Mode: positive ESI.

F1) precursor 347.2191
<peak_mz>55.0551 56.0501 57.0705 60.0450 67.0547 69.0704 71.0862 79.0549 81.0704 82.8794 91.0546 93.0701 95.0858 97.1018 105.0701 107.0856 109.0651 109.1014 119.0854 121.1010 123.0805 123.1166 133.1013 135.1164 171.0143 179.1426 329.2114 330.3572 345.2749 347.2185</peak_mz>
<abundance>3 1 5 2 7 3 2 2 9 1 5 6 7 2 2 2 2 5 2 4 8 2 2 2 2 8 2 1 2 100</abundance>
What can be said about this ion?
C19H32NaO4+; most likely C19H32O4 as [M+Na]+. No structure assigned. Eluted at 3.1 min.
Assigned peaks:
  m/z 55.0551 C4H7+
  m/z 57.0705 C4H9+
  m/z 67.0547 C5H7+
  m/z 69.0704 C5H9+
  m/z 71.0862 C5H11+
  m/z 79.0549 C6H7+
  m/z 81.0704 C6H9+
  m/z 91.0546 C7H7+
  m/z 93.0701 C7H9+
  m/z 95.0858 C7H11+
  m/z 97.1018 C7H13+
  m/z 105.0701 C8H9+
  m/z 107.0856 C8H11+
  m/z 109.0651 C7H9O+
  m/z 109.1014 C8H13+
  m/z 119.0854 C9H11+
  m/z 121.1010 C9H13+
  m/z 123.0805 C8H11O+
  m/z 123.1166 C9H15+
  m/z 133.1013 C10H13+
  m/z 135.1164 C10H15+
  m/z 179.1426 C12H19O+ (C7H13NaO3 lost)
  m/z 347.2185 C19H32NaO4+ (precursor)

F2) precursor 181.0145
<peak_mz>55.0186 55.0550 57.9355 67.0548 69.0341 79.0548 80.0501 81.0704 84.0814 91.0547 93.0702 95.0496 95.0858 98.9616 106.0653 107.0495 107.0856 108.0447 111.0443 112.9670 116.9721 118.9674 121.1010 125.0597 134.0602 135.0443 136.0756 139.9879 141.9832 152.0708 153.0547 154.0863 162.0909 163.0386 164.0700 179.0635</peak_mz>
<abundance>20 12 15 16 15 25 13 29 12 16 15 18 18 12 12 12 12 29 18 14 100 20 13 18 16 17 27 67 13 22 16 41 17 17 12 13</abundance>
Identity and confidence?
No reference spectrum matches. No formula scored well. Eluted at 3.2 min.

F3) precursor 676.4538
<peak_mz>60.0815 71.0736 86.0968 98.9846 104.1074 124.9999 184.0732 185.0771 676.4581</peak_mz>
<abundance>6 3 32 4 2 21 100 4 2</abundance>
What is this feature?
Ion formula probably C35H67NO9P+. Eluted at 3.2 min.
Assigned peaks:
  m/z 60.0815 C3H10N+
  m/z 86.0968 C5H12N+
  m/z 124.9999 C2H6O4P+
  m/z 184.0732 C5H15NO4P+
  m/z 676.4581 C35H67NO9P+ (precursor)

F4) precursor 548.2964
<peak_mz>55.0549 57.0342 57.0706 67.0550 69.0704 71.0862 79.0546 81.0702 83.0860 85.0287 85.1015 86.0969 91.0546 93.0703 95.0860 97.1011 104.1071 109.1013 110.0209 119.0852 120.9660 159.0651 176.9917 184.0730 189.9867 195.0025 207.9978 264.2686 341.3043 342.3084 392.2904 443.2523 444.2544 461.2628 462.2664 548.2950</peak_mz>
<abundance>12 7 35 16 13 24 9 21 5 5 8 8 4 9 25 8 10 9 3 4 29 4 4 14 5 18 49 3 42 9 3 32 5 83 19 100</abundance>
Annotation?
Composition C24H48NNaO9P+; not identified further. Class: Glycerophospholipids. Eluted at 3.2 min.
Assigned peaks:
  m/z 55.0549 C4H7+
  m/z 57.0342 C3H5O+
  m/z 57.0706 C4H9+
  m/z 67.0550 C5H7+
  m/z 69.0704 C5H9+
  m/z 71.0862 C5H11+
  m/z 79.0546 C6H7+
  m/z 81.0702 C6H9+
  m/z 83.0860 C6H11+
  m/z 85.0287 C4H5O2+
  m/z 85.1015 C6H13+
  m/z 86.0969 C5H12N+
  m/z 91.0546 C7H7+
  m/z 93.0703 C7H9+
  m/z 95.0860 C7H11+
  m/z 97.1011 C7H13+
  m/z 104.1071 C5H14NO+
  m/z 109.1013 C8H13+
  m/z 119.0852 C9H11+
  m/z 159.0651 C7H11O4+
  m/z 195.0025 C3H9NaO6P+
  m/z 207.9978 C3H8NNaO6P+
  m/z 548.2950 C24H48NNaO9P+ (precursor)

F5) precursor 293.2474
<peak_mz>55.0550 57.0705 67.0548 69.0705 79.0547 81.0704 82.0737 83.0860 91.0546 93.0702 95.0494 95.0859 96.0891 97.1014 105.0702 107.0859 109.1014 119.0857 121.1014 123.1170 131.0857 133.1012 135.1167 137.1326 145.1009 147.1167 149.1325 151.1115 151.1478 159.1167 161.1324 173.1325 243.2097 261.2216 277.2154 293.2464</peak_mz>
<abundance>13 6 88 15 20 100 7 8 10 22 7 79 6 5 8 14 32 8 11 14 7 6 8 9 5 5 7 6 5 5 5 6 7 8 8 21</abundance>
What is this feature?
Tentatively the lipid FA 18:3 methyl ester (C19H32O2, [M+H]+). Eluted at 3.2 min.
Assigned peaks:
  m/z 55.0550 C4H7+
  m/z 57.0705 C4H9+
  m/z 67.0548 C5H7+
  m/z 69.0705 C5H9+
  m/z 79.0547 C6H7+
  m/z 81.0704 C6H9+
  m/z 83.0860 C6H11+
  m/z 91.0546 C7H7+
  m/z 93.0702 C7H9+
  m/z 95.0494 C6H7O+ (C13H26O lost)
  m/z 95.0859 C7H11+ (C12H22O2 lost)
  m/z 97.1014 C7H13+ (C12H20O2 lost)
  m/z 105.0702 C8H9+ (C11H24O2 lost)
  m/z 107.0859 C8H11+ (C11H22O2 lost)
  m/z 109.1014 C8H13+ (C11H20O2 lost)
  m/z 119.0857 C9H11+ (C10H22O2 lost)
  m/z 121.1014 C9H13+ (C10H20O2 lost)
  m/z 123.1170 C9H15+ (C10H18O2 lost)
  m/z 131.0857 C10H11+ (C9H22O2 lost)
  m/z 133.1012 C10H13+ (C9H20O2 lost)
  m/z 135.1167 C10H15+ (C9H18O2 lost)
  m/z 137.1326 C10H17+ (C9H16O2 lost)
  m/z 145.1009 C11H13+ (C8H20O2 lost)
  m/z 147.1167 C11H15+ (C8H18O2 lost)
  m/z 149.1325 C11H17+ (C8H16O2 lost)
  m/z 151.1115 C10H15O+ (C9H18O lost)
  m/z 151.1478 C11H19+ (C8H14O2 lost)
  m/z 159.1167 C12H15+ (C7H18O2 lost)
  m/z 161.1324 C12H17+ (C7H16O2 lost)
  m/z 261.2216 C18H29O+ (CH4O lost)
  m/z 293.2464 C19H33O2+ (precursor)

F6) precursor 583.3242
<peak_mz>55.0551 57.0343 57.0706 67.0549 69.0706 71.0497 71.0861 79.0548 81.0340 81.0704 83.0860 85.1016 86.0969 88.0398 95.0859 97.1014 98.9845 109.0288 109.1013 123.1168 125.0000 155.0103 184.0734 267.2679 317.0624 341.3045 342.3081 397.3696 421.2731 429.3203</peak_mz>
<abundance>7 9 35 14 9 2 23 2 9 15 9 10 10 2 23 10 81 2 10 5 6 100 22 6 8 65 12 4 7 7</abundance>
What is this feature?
Likely the lipid LPI 18:0 (C27H53O12P, [M+H-H2O]+). Eluted at 3.2 min.
Assigned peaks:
  m/z 55.0551 C4H7+
  m/z 57.0343 C3H5O+
  m/z 57.0706 C4H9+
  m/z 67.0549 C5H7+
  m/z 69.0706 C5H9+
  m/z 71.0861 C5H11+
  m/z 81.0340 C5H5O+
  m/z 81.0704 C6H9+
  m/z 83.0860 C6H11+
  m/z 85.1016 C6H13+
  m/z 95.0859 C7H11+
  m/z 97.1014 C7H13+
  m/z 98.9845 H4O4P+
  m/z 109.1013 C8H13+
  m/z 123.1168 C9H15+
  m/z 125.0000 C2H6O4P+
  m/z 155.0103 C3H8O5P+
  m/z 184.0734 C9H12O4+•
  m/z 267.2679 C18H35O+
  m/z 421.2731 C21H42O6P+ (C6H10O5 lost)

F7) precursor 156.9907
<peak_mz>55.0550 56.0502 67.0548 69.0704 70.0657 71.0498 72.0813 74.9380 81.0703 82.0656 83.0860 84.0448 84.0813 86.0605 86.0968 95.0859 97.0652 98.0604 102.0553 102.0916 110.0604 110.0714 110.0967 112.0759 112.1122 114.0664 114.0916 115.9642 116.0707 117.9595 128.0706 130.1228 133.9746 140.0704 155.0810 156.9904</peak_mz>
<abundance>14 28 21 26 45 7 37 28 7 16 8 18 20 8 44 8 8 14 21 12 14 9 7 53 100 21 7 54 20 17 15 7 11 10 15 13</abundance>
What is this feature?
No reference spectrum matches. No formula scored well. Eluted at 3.2 min.

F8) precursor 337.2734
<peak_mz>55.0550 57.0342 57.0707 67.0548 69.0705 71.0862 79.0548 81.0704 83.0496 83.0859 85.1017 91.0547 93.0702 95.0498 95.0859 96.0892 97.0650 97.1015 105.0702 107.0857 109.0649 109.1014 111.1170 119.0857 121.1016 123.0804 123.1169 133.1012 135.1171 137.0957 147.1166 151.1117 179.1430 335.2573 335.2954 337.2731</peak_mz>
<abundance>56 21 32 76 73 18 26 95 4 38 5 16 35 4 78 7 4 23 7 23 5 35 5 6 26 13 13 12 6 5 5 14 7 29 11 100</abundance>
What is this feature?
Tentatively the lipid MG 18:2 (C21H38O4, [M+H-H2O]+). Eluted at 3.2 min.
Assigned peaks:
  m/z 55.0550 C4H7+
  m/z 57.0342 C3H5O+
  m/z 57.0707 C4H9+
  m/z 67.0548 C5H7+
  m/z 69.0705 C5H9+
  m/z 71.0862 C5H11+
  m/z 79.0548 C6H7+
  m/z 81.0704 C6H9+
  m/z 83.0496 C5H7O+
  m/z 83.0859 C6H11+
  m/z 85.1017 C6H13+
  m/z 91.0547 C7H7+
  m/z 93.0702 C7H9+
  m/z 95.0498 C6H7O+
  m/z 95.0859 C7H11+
  m/z 97.0650 C6H9O+
  m/z 97.1015 C7H13+
  m/z 105.0702 C8H9+
  m/z 107.0857 C8H11+
  m/z 109.0649 C7H9O+
  m/z 109.1014 C8H13+
  m/z 111.1170 C8H15+
  m/z 119.0857 C9H11+
  m/z 121.1016 C9H13+
  m/z 123.0804 C8H11O+
  m/z 123.1169 C9H15+
  m/z 133.1012 C10H13+
  m/z 135.1171 C10H15+
  m/z 137.0957 C9H13O+
  m/z 147.1166 C11H15+ (C10H22O3 lost)
  m/z 151.1117 C10H15O+ (C11H22O2 lost)
  m/z 179.1430 C12H19O+ (C9H18O2 lost)
  m/z 337.2731 C21H37O3+ (precursor)

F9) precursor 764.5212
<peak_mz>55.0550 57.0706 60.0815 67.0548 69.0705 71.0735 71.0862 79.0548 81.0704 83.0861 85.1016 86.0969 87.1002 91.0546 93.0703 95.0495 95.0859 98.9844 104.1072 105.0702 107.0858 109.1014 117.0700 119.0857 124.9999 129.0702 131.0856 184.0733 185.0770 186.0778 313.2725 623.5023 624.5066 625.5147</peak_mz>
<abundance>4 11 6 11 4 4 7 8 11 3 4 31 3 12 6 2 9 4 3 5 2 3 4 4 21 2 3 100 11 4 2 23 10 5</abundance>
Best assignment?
Ion formula probably C43H75NO8P+. Eluted at 3.2 min.
Assigned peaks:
  m/z 57.0706 C4H9+
  m/z 60.0815 C3H10N+
  m/z 67.0548 C5H7+
  m/z 71.0862 C5H11+
  m/z 79.0548 C6H7+
  m/z 81.0704 C6H9+
  m/z 86.0969 C5H12N+
  m/z 91.0546 C7H7+
  m/z 93.0703 C7H9+
  m/z 95.0859 C7H11+
  m/z 98.9844 H4O4P+
  m/z 105.0702 C8H9+
  m/z 117.0700 C9H9+
  m/z 124.9999 C2H6O4P+
  m/z 184.0733 C5H15NO4P+

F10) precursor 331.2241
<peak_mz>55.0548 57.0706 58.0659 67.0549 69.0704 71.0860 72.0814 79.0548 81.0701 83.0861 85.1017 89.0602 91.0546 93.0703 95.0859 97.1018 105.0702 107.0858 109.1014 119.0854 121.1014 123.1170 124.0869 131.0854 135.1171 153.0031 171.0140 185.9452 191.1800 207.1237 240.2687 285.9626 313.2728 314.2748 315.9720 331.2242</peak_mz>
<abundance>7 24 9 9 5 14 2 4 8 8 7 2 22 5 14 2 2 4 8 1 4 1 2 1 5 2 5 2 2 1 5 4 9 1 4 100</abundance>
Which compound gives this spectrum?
Tentatively the lipid FA 18:3;O methyl ester (C19H32O3, [M+Na]+). This ion alone may not settle the call. Eluted at 3.2 min.
Assigned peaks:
  m/z 55.0548 C4H7+
  m/z 57.0706 C4H9+
  m/z 67.0549 C5H7+
  m/z 69.0704 C5H9+
  m/z 71.0860 C5H11+
  m/z 79.0548 C6H7+
  m/z 81.0701 C6H9+
  m/z 83.0861 C6H11+
  m/z 85.1017 C6H13+
  m/z 91.0546 C7H7+
  m/z 93.0703 C7H9+
  m/z 95.0859 C7H11+
  m/z 97.1018 C7H13+
  m/z 105.0702 C8H9+
  m/z 107.0858 C8H11+
  m/z 109.1014 C8H13+
  m/z 119.0854 C9H11+
  m/z 121.1014 C9H13+
  m/z 123.1170 C9H15+
  m/z 131.0854 C10H11+
  m/z 135.1171 C10H15+ (C9H17NaO3 lost)
  m/z 191.1800 C14H23+ (C5H9NaO3 lost)
  m/z 331.2242 C19H32NaO3+ (precursor)

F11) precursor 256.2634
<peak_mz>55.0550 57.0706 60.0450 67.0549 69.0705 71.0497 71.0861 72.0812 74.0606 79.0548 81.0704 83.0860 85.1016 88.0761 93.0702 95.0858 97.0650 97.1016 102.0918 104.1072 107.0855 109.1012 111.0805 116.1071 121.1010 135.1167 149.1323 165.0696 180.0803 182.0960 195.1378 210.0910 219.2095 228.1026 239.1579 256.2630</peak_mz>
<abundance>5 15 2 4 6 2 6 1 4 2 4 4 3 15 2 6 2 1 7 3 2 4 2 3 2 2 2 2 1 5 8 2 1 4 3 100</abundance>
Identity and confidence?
Likely Palmitamide, CCCCCCCCCCCCCCCC(N)=O or a close isomer (C16H33NO, [M+H]+). Eluted at 3.2 min.
Assigned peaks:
  m/z 55.0550 C4H7+
  m/z 57.0706 C4H9+ (C12H25NO lost)
  m/z 60.0450 C2H6NO+ (C14H28 lost)
  m/z 67.0549 C5H7+ (C11H27NO lost)
  m/z 69.0705 C5H9+ (C11H25NO lost)
  m/z 71.0497 C4H7O+ (C12H27N lost)
  m/z 71.0861 C5H11+ (C11H23NO lost)
  m/z 72.0812 C4H10N+ (C12H24O lost)
  m/z 74.0606 C3H8NO+ (C13H26 lost)
  m/z 79.0548 C6H7+ (C10H27NO lost)
  m/z 81.0704 C6H9+ (C10H25NO lost)
  m/z 83.0860 C6H11+ (C10H23NO lost)
  m/z 85.1016 C6H13+ (C10H21NO lost)
  m/z 88.0761 C4H10NO+ (C12H24 lost)
  m/z 93.0702 C7H9+ (C9H25NO lost)
  m/z 95.0858 C7H11+ (C9H23NO lost)
  m/z 97.0650 C6H9O+ (C10H25N lost)
  m/z 97.1016 C7H13+ (C9H21NO lost)
  m/z 102.0918 C5H12NO+ (C11H22 lost)
  m/z 104.1072 C5H14NO+ (C11H20 lost)
  m/z 107.0855 C8H11+ (C8H23NO lost)
  m/z 109.1012 C8H13+ (C8H21NO lost)
  m/z 111.0805 C7H11O+ (C9H23N lost)
  m/z 116.1071 C6H14NO+ (C10H20 lost)
  m/z 121.1010 C9H13+ (C7H21NO lost)
  m/z 135.1167 C10H15+ (C6H19NO lost)
  m/z 256.2630 C16H34NO+ (precursor)
Candidates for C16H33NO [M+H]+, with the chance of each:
  Palmitamide, CCCCCCCCCCCCCCCC(N)=O: 0.80
  other: 0.20

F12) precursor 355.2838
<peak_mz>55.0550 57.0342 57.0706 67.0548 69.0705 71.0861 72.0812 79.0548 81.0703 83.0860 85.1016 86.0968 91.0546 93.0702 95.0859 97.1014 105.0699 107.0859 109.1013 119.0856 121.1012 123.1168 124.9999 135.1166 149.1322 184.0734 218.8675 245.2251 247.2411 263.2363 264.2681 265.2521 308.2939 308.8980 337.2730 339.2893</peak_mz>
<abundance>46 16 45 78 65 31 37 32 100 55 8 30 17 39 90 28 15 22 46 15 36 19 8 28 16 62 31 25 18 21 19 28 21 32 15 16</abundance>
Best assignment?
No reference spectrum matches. No formula scored well. Losses from the precursor: H2O to 337.2730. Small ions: 123.1168 C9H15+, 121.1012 C9H13+, 119.0856 C9H11+, 109.1013 C8H13+, 107.0859 C8H11+, 105.0699 C8H9+, 97.1014 C7H13+, 95.0859 C7H11+, 93.0702 C7H9+, 91.0546 C7H7+, 86.0968 C5H12N+, 85.1016 C6H13+, 83.0860 C6H11+, 81.0703 C6H9+, 79.0548 C6H7+, 72.0812 C4H10N+, 71.0861 C5H11+, 69.0705 C5H9+, 67.0548 C5H7+. Eluted at 3.2 min.

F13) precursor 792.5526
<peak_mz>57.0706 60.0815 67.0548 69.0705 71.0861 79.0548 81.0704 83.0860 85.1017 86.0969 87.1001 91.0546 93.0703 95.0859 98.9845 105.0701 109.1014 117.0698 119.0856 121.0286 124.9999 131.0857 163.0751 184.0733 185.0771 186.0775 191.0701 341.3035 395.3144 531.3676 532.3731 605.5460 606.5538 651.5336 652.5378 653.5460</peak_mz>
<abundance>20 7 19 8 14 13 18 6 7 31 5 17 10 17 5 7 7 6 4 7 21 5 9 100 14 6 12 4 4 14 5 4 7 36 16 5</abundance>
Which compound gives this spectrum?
Ion formula probably C45H79NO8P+. Class: Glycerophospholipids. Eluted at 3.3 min.
Assigned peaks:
  m/z 57.0706 C4H9+
  m/z 60.0815 C3H10N+
  m/z 67.0548 C5H7+
  m/z 69.0705 C5H9+
  m/z 71.0861 C5H11+
  m/z 79.0548 C6H7+
  m/z 81.0704 C6H9+
  m/z 83.0860 C6H11+
  m/z 85.1017 C6H13+
  m/z 86.0969 C5H12N+
  m/z 91.0546 C7H7+
  m/z 93.0703 C7H9+
  m/z 95.0859 C7H11+
  m/z 98.9845 H4O4P+
  m/z 105.0701 C8H9+
  m/z 109.1014 C8H13+
  m/z 117.0698 C9H9+
  m/z 121.0286 C7H5O2+
  m/z 124.9999 C2H6O4P+
  m/z 131.0857 C10H11+
  m/z 163.0751 C10H11O2+
  m/z 184.0733 C5H15NO4P+
  m/z 191.0701 C11H11O3+

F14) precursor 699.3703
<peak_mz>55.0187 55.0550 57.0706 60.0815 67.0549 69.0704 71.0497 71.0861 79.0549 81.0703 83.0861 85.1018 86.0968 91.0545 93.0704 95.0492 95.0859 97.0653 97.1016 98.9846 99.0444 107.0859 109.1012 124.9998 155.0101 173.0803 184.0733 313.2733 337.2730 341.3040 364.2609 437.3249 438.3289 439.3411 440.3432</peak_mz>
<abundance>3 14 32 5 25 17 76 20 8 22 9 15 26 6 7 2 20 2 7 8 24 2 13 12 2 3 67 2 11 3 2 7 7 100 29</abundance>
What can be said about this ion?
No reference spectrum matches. No formula scored well. Small ions: 109.1012 C8H13+, 99.0444 C5H7O2+, 97.1016 C7H13+, 95.0859 C7H11+, 93.0704 C7H9+, 91.0545 C7H7+, 86.0968 C5H12N+, 85.1018 C6H13+, 83.0861 C6H11+, 81.0703 C6H9+, 79.0549 C6H7+, 71.0861 C5H11+, 71.0497 C4H7O+, 69.0704 C5H9+, 67.0549 C5H7+. Eluted at 3.3 min.

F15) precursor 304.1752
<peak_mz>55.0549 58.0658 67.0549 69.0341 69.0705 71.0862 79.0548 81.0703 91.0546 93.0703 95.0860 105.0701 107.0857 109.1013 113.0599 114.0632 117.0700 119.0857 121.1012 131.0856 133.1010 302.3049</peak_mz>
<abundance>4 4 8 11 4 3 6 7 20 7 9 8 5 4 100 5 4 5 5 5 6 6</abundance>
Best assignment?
[M+NH4]+ of C14H22O6; a weak lead is C=C(C)C(=O)OCCOCCOCCOC(=O)C(=C)C or something close to it. Class: Carboxylic acids and derivatives. Eluted at 3.3 min.
Assigned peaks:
  m/z 67.0549 C5H7+
  m/z 69.0341 C4H5O+
  m/z 69.0705 C5H9+
  m/z 79.0548 C6H7+
  m/z 81.0703 C6H9+
  m/z 91.0546 C7H7+
  m/z 93.0703 C7H9+
  m/z 95.0860 C7H11+
  m/z 105.0701 C8H9+ (C6H17NO6 lost)
  m/z 107.0857 C8H11+ (C6H15NO6 lost)
  m/z 113.0599 C6H9O2+ (C8H17NO4 lost)
  m/z 119.0857 C9H11+ (C5H15NO6 lost)
  m/z 121.1012 C9H13+ (C5H13NO6 lost)
  m/z 131.0856 C10H11+ (C4H15NO6 lost)
  m/z 133.1010 C10H13+ (C4H13NO6 lost)
Candidates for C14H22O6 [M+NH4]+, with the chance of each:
  C=C(C)C(=O)OCCOCCOCCOC(=O)C(=C)C: 0.40
  other: 0.60

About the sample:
MS platform: Q Exactive Plus
Sample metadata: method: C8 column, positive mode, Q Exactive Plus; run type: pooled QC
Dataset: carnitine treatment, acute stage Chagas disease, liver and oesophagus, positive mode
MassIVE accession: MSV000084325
